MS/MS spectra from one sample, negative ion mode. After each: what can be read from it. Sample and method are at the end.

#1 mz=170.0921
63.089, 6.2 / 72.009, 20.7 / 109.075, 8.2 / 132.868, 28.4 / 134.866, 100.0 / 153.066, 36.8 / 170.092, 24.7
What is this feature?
Precursor loses NH3 to 153.066. RT = 7.6 min CE 77.

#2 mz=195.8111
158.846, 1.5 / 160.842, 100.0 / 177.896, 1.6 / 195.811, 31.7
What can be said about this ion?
Reads as inorganic or metal-containing ion. A better scan would help confirm this. (p = 0.77). RT = 7.6 min CE 77.

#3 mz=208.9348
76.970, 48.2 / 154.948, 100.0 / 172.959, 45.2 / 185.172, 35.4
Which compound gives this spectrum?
Ion formula probably C5H3Cl2N2OS-. A better scan would help confirm this. (p = 0.70). RT = 7.6 min CE 77.
Peaks:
  172.959 C5H2ClN2OS- loss of HCl

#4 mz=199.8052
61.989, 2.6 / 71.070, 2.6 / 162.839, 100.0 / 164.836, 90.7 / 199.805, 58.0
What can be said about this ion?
Reads as inorganic or metal-containing ion. A better scan would help confirm this. (p = 0.78). RT = 7.6 min CE 77.

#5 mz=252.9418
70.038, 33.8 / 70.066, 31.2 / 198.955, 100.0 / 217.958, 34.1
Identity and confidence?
Reads as inorganic or metal-containing ion. A better scan would help confirm this. (p = 0.78) The spectrum may be mixed. RT = 7.6 min CE 77.

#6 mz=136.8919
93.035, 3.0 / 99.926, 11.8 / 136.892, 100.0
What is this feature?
Reads as inorganic or metal-containing ion. A better scan would help confirm this. (p = 0.78) The spectrum may be mixed. RT = 7.6 min CE 77.

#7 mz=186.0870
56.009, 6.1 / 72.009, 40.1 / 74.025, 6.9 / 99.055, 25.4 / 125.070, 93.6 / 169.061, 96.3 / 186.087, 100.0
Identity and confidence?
Precursor loses NH3 to 169.061. RT = 7.6 min CE 77.

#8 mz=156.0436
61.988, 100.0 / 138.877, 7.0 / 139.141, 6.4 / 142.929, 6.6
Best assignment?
Ion formula probably C4H11ClNO3-. RT = 7.6 min CE 77.

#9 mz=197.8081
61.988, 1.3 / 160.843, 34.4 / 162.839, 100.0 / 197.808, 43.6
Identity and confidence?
Reads as inorganic or metal-containing ion. A better scan would help confirm this. (p = 0.78). RT = 7.7 min CE 77.

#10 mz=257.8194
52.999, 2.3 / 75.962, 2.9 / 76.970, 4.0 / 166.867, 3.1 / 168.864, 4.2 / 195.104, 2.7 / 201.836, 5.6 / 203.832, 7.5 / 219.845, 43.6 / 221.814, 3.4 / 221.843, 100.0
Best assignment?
Reads as inorganic or metal-containing ion. (p = 0.80). RT = 7.7 min CE 77.

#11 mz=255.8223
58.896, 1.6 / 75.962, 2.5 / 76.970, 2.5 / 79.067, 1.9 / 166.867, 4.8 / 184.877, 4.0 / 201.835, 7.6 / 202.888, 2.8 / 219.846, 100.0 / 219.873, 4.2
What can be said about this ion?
Reads as inorganic or metal-containing ion. (p = 0.80). RT = 7.7 min CE 77.

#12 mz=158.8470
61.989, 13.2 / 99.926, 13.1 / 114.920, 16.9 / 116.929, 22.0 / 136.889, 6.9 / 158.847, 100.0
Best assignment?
Reads as inorganic or metal-containing ion. (p = 0.80). RT = 7.7 min CE 77.

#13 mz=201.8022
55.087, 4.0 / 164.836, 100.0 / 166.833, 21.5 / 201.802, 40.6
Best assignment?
Reads as inorganic or metal-containing ion. A better scan would help confirm this. (p = 0.78). RT = 7.7 min CE 77.

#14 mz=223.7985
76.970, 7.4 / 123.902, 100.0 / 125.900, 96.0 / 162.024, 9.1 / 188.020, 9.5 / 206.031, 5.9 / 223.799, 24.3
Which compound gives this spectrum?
Reads as inorganic or metal-containing ion. (p = 0.80). RT = 7.7 min CE 77.

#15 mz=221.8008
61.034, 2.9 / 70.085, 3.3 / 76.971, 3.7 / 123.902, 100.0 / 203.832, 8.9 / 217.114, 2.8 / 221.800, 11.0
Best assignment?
Reads as inorganic or metal-containing ion. (p = 0.65). RT = 7.7 min CE 77.

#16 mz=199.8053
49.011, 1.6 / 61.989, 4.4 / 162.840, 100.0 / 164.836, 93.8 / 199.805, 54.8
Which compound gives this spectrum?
Reads as inorganic or metal-containing ion. A better scan would help confirm this. (p = 0.78). RT = 7.7 min CE 77.

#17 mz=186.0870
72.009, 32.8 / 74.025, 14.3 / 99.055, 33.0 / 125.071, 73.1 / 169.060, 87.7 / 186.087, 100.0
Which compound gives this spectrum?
Precursor loses NH3 to 169.060. RT = 7.7 min CE 77.

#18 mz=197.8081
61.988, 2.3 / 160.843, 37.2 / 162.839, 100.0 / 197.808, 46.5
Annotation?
Reads as inorganic or metal-containing ion. A better scan would help confirm this. (p = 0.78). RT = 7.7 min CE 77.

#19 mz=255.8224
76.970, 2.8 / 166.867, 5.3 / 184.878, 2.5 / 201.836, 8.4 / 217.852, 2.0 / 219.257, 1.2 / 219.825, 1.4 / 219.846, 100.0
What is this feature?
Reads as inorganic or metal-containing ion. (p = 0.80). RT = 7.7 min CE 77.

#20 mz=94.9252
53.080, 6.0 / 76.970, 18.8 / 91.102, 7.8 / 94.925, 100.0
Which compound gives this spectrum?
Reads as inorganic or metal-containing ion. A better scan would help confirm this. (p = 0.78). RT = 7.7 min CE 77.

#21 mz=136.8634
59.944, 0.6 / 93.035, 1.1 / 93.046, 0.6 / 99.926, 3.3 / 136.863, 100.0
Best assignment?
Reads as inorganic or metal-containing ion. A better scan would help confirm this. (p = 0.78). RT = 7.7 min CE 77.

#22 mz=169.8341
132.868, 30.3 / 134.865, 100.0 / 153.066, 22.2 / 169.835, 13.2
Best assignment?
Reads as inorganic or metal-containing ion. (p = 0.80). RT = 7.7 min CE 77.

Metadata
MS platform: Thermo Orbitrap Exploris 240
Run type: pooled QC
Sample metadata: material: Bacterial cells
Dataset: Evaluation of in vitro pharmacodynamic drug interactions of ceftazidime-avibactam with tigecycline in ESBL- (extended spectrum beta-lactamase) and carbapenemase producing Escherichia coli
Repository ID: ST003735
